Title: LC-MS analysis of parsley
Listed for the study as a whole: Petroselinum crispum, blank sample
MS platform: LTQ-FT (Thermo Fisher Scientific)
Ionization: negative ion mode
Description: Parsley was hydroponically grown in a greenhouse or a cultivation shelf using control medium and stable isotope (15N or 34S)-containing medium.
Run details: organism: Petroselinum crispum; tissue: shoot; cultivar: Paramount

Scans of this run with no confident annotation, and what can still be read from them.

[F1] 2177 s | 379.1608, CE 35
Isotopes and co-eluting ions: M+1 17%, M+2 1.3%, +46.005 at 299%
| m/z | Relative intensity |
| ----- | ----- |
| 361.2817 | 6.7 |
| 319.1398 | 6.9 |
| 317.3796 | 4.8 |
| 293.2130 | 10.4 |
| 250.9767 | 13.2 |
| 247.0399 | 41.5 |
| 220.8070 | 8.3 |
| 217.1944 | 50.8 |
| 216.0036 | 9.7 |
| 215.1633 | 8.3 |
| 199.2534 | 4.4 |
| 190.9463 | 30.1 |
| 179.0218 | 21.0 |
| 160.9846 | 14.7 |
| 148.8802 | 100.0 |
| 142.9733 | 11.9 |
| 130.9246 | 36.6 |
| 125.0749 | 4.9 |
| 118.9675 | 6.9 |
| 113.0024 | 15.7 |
Best ion formula, uncertain: C16H27O10-. Another ion of the same compound would help confirm this. Much of the strong signal is not assigned to this ion.

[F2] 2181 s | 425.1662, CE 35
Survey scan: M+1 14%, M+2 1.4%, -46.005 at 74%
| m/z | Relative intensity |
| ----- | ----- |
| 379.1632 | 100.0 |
Best ion formula, uncertain: C17H29O12-. A better scan would help confirm this.

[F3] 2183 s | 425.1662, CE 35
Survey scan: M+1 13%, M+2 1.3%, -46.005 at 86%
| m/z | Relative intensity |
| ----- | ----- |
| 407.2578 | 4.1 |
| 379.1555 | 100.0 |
Best ion formula, uncertain: C17H29O12-.

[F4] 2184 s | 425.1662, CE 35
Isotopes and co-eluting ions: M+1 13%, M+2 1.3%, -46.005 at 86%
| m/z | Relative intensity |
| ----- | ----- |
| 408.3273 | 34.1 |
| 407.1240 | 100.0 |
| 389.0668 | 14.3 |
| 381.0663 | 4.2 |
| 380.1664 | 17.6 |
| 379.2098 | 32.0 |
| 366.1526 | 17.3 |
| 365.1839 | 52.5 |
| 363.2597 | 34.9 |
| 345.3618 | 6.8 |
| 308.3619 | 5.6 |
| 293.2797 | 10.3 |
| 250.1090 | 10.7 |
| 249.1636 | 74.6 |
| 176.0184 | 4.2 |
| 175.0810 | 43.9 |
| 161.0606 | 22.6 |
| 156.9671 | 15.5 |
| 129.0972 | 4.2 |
Best ion formula, uncertain: C17H29O12-. A better scan would help confirm this. Much of the strong signal is not assigned to this ion.

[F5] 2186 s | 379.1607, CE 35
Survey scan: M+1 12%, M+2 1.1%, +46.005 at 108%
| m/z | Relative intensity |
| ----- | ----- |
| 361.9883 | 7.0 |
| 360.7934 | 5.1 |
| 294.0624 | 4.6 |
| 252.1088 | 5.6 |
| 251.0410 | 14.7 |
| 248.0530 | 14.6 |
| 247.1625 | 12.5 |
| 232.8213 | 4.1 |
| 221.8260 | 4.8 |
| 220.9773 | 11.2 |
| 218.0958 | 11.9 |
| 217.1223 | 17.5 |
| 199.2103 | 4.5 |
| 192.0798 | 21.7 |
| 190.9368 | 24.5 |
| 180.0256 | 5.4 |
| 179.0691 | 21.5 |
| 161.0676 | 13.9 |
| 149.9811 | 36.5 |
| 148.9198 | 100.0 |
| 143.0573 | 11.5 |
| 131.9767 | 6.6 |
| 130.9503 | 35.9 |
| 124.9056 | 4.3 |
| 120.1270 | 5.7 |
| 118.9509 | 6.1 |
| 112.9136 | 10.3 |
Best ion formula, uncertain: C16H27O10-. Another ion of the same compound would help confirm this. Much of the strong signal is not assigned to this ion.

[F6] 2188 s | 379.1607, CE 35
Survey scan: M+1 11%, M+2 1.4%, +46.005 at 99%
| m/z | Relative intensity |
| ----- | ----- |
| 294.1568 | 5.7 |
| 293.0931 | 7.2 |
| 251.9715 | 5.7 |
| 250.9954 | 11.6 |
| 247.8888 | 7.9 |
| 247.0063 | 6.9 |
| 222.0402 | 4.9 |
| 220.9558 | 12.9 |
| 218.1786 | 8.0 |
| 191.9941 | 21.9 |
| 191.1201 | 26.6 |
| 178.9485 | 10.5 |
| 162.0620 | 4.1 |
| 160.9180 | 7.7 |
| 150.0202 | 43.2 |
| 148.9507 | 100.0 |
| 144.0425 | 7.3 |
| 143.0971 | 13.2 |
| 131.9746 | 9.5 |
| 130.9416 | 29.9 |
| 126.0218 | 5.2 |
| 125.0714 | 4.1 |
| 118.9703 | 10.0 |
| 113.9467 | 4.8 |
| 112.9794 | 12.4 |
Best ion formula, uncertain: C16H27O10-. Another ion of the same compound would help confirm this. Much of the strong signal is not assigned to this ion.

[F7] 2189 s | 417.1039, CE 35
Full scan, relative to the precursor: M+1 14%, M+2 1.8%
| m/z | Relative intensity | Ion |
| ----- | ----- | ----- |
| 399.1785 | 13.2 |  |
| 373.1798 | 4.9 |  |
| 285.0816 | 53.3 | C9H17O10- |
| 267.0872 | 8.7 | C13H15O6- |
| 241.0718 | 100.0 | C11H13O6- |
| 223.1295 | 5.2 |  |
| 219.0625 | 7.7 |  |
| 207.0865 | 5.9 | C8H15O6- |
| 179.0908 | 14.8 |  |
| 176.9684 | 6.5 | C4HO8- |
| 175.0224 | 4.6 |  |
| 163.0269 | 20.6 |  |
| 153.0061 | 8.7 |  |
| 152.0295 | 39.8 |  |
| 151.0879 | 19.8 |  |
| 132.9904 | 4.6 |  |
Best ion formula, uncertain: C17H21O12-.

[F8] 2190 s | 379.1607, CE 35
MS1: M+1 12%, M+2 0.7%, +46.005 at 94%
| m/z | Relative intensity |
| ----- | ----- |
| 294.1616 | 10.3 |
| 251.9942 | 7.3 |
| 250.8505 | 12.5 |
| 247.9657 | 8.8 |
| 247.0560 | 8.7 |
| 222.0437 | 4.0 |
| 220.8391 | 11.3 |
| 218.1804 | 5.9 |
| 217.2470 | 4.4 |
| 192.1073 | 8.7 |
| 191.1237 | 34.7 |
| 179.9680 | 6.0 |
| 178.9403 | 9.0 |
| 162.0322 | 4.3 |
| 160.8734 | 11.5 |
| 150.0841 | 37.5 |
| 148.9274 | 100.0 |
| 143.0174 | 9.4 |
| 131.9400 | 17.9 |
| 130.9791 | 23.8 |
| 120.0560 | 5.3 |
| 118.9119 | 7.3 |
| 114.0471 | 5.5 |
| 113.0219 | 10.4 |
Best ion formula, uncertain: C16H27O10-. Another ion of the same compound would help confirm this. Much of the strong signal is not assigned to this ion.

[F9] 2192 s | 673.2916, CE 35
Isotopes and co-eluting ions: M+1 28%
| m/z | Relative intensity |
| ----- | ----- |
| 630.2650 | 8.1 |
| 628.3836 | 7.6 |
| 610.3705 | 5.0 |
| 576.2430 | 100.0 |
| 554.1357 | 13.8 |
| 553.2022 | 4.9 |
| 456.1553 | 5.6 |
Formula candidates: C39H43F2N2O4S- (59% of fragment height).

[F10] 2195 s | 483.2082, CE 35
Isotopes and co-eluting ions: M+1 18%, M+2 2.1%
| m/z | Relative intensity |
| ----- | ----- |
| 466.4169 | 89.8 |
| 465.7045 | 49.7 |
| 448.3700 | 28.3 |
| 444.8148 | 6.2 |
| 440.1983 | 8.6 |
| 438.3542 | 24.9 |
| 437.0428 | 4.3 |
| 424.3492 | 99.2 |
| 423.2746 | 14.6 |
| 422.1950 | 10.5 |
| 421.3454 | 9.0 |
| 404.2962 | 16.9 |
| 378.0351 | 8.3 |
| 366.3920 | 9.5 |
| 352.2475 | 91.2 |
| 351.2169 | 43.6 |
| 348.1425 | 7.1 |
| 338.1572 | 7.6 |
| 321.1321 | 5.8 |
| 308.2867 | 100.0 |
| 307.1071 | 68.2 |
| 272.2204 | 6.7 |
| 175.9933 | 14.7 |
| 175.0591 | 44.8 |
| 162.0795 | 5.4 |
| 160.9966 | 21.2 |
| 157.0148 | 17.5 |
Best ion formula, uncertain: C20H35O13-. Much of the strong signal is not assigned to this ion.

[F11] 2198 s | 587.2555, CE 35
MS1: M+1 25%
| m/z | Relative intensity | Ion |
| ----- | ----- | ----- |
| 569.2073 | 5.5 |  |
| 543.1525 | 76.7 |  |
| 540.9722 | 7.7 |  |
| 293.2174 | 100.0 | C18H28FNO-• |
[M-H]- of C34H37FN2O6, probably bemfivastatin, CC(C)c1c(C(=O)Nc2ccc(CO)cc2)c(-c2ccccc2)c(-c2ccc(F)cc2)n1CCC(O)CC(O)CC(=O)O.

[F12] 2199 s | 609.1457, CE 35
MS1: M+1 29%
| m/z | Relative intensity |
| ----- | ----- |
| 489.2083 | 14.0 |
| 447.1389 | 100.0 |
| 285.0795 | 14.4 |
Best ion formula, uncertain: C27H29O16-. A better scan would help confirm this.

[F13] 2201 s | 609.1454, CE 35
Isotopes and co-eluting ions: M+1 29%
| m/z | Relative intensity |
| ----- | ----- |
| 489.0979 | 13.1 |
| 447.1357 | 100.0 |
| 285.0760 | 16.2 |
Best ion formula, uncertain: C27H29O16-.

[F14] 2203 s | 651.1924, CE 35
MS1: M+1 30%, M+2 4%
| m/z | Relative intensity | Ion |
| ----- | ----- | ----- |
| 633.3091 | 7.6 |  |
| 503.1202 | 4.6 | C24H23O12- |
| 325.1672 | 100.0 | C17H25O6- |
Best ion formula, uncertain: C30H35O16-.

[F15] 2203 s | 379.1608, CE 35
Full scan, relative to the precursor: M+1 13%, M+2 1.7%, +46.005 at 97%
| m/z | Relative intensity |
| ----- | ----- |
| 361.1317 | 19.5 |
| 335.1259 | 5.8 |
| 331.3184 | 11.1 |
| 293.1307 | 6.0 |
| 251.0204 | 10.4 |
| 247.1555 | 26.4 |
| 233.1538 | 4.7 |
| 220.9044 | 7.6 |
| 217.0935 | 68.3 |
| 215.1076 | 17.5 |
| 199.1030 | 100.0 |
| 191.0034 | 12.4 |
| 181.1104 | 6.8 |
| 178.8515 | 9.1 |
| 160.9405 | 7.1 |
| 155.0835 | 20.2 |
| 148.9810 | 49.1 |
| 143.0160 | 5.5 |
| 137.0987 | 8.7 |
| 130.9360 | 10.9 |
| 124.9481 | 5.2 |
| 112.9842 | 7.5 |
Best ion formula, uncertain: C16H27O10-. Much of the strong signal is not assigned to this ion.
